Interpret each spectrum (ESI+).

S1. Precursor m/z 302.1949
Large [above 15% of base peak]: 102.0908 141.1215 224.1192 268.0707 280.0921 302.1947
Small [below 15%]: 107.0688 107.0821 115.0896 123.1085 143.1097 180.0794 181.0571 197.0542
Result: Tentative composition C15H28NO5+. Much of the strong signal is not assigned to this ion. Observed at 112 s.

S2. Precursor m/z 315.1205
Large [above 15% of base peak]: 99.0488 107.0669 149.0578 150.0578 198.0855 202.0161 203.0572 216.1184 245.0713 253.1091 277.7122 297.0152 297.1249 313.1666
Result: Tentative composition C18H19O5+. A better scan would help confirm this. Much of the strong signal is not assigned to this ion. Observed at 115 s.

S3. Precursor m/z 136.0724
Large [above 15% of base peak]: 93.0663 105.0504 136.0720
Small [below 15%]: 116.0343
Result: Tentative composition C6H11NNaO+. This ion alone may not settle the call. Observed at 118 s.

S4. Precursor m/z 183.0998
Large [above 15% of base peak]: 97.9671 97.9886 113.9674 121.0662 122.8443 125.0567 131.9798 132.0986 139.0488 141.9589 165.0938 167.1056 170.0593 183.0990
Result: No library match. No formula scored well. Observed at 125 s.

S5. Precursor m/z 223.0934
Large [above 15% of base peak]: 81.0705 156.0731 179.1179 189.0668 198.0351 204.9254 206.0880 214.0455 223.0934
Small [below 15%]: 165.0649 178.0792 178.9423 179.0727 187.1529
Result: Ion formula C10H16NaO4+; adduct and structure open. This ion alone may not settle the call. Much of the strong signal is not assigned to this ion. Observed at 127 s.

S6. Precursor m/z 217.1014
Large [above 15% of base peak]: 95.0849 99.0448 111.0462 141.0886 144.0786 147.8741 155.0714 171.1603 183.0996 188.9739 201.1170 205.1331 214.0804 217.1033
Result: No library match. No formula scored well. By mass alone: 99.0448 C5H7O2+, 95.0849 C7H11+. Observed at 127 s.

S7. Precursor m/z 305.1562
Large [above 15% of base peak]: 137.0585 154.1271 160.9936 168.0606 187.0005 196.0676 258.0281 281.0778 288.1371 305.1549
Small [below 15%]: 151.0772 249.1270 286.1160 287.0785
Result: Tentative composition C12H26NaO7+. This ion alone may not settle the call. Much of the strong signal is not assigned to this ion. Observed at 129 s.

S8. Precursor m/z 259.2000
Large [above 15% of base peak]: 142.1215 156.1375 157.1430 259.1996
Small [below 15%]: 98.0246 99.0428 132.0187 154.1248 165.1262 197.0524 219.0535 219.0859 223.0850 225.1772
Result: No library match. Ranked ion formulas (unconfirmed): C13H27N2O3+ (score 0.20, explains 37%). Observed at 131 s.

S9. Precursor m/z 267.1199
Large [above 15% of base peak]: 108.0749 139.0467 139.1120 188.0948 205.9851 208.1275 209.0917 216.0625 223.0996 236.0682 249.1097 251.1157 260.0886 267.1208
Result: Tentative composition C14H19O5+. This spectrum alone may not be enough to confirm it. Much of the strong signal is not assigned to this ion. Observed at 133 s.

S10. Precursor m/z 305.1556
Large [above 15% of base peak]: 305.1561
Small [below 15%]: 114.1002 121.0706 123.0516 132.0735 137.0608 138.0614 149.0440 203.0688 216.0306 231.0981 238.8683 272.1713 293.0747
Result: Ion formula C12H26NaO7+; adduct and structure open. This ion alone may not settle the call. Observed at 134 s.

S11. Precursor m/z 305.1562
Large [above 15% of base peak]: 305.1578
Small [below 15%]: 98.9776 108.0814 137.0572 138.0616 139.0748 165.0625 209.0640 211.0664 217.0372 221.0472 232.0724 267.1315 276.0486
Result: Tentative composition C12H26NaO7+. This ion alone may not settle the call. Observed at 135 s.

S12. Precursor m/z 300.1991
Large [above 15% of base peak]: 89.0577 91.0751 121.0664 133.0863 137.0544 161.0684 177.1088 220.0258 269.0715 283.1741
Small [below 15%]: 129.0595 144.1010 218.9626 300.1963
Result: Tentative composition C12H30NO7+. A better scan would help confirm this. Observed at 135 s.

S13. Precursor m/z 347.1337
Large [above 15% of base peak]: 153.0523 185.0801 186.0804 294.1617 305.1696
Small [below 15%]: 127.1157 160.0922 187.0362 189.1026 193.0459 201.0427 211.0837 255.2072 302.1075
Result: Tentative composition C15H23O9+. A better scan would help confirm this. Much of the strong signal is not assigned to this ion. Observed at 136 s.

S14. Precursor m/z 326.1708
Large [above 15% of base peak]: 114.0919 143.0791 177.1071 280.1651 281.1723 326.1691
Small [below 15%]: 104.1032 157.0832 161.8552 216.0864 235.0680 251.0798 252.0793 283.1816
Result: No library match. No formula scored well. Precursor loses CH2O2 to 280.1651. By mass alone: 114.0919 C6H12NO+. Observed at 136 s.

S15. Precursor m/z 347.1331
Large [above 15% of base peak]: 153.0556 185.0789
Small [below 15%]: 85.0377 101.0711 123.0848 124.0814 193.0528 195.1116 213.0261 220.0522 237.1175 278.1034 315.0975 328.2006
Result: Ion formula C15H23O9+; adduct and structure open. A better scan would help confirm this. Observed at 137 s.

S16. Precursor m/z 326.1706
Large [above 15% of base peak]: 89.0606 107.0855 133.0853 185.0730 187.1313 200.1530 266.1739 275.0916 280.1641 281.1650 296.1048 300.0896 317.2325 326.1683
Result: Tentative composition C15H24N3O5+. This spectrum alone may not be enough to confirm it. Observed at 137 s.

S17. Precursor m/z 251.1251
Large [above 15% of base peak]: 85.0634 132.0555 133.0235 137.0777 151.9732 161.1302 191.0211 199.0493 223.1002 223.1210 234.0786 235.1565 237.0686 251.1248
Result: Tentative composition C12H20NaO4+. This ion alone may not settle the call. Much of the strong signal is not assigned to this ion. Observed at 138 s.

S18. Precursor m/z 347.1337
Large [above 15% of base peak]: 185.0803 [C9H13O4+] 186.0802
Small [below 15%]: 125.0621 144.9925 149.0612 153.0534 [C8H9O3+] 155.0646 155.0890 162.0424 181.0228 207.0769 268.0746 302.1111 305.1037
Result: C15H23O9+; most likely C15H22O9 as [M+H]+. No structure assigned. A better scan would help confirm this. (p = 0.84). Observed at 139 s.

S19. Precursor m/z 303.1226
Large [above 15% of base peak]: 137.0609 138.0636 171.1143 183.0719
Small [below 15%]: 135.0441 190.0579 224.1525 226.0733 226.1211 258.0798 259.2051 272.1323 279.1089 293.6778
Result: Tentative composition C17H19O5+. Much of the strong signal is not assigned to this ion. Observed at 140 s.

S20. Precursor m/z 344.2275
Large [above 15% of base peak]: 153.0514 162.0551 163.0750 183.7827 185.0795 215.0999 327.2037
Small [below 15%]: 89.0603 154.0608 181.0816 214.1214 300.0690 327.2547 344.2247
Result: Tentative composition C14H34NO8+. A better scan would help confirm this. Observed at 140 s.

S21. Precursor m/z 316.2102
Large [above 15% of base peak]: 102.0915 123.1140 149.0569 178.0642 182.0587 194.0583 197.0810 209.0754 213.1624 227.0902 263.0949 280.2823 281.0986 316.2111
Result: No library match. No formula scored well. By mass alone: 102.0915 C5H12NO+. Observed at 142 s.

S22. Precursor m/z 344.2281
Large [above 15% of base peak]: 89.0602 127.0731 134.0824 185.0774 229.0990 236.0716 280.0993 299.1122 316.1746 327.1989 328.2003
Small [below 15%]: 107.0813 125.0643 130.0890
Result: Tentative composition C14H34NO8+. This spectrum alone may not be enough to confirm it. Much of the strong signal is not assigned to this ion. Observed at 142 s.

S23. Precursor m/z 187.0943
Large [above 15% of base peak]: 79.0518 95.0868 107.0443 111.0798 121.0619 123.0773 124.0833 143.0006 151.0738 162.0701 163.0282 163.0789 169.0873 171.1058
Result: Tentative composition C9H15O4+. A better scan would help confirm this. Much of the strong signal is not assigned to this ion. Observed at 142 s.

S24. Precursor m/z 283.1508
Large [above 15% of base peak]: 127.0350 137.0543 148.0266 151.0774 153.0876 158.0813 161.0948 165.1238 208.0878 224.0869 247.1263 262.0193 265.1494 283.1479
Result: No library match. No formula scored well. Observed at 143 s.

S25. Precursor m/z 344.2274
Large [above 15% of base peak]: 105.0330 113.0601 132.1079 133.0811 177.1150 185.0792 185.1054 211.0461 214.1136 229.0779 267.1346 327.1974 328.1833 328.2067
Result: Tentative composition C14H34NO8+. A better scan would help confirm this. Much of the strong signal is not assigned to this ion. Observed at 144 s.

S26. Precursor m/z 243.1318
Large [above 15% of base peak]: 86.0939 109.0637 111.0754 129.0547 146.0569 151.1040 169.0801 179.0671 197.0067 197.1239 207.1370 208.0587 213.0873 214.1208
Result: Ion formula C11H19N2O4+; adduct and structure open. A better scan would help confirm this. Much of the strong signal is not assigned to this ion. Observed at 147 s.

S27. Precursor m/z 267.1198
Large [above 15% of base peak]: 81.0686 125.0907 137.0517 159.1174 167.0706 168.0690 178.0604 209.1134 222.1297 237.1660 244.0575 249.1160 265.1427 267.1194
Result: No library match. No formula scored well. Observed at 148 s.

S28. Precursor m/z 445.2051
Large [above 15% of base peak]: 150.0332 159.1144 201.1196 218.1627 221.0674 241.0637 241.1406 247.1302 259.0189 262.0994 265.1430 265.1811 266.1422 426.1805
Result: Tentative composition C21H33O10+. A better scan would help confirm this. Much of the strong signal is not assigned to this ion. Observed at 148 s.

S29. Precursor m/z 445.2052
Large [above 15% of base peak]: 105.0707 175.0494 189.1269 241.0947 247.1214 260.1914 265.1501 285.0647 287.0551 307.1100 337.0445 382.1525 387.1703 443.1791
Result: Tentative composition C21H33O10+. A better scan would help confirm this. Much of the strong signal is not assigned to this ion. Observed at 150 s.

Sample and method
Organism or sample type: Homo sapiens
MS platform: maXis
Study design: Forensic study of skin chemistry from swabs of volunteers' hands (fingers and palm) and of their personal objects such as phones, keys and wallets. Samples come from many healthy volunteers, analysed by LC-MS/MS.
Extract: ethanol-water (1:1)
Method: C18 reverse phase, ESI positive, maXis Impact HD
Material: skin swab, middle finger
Clinical group: healthy
Title: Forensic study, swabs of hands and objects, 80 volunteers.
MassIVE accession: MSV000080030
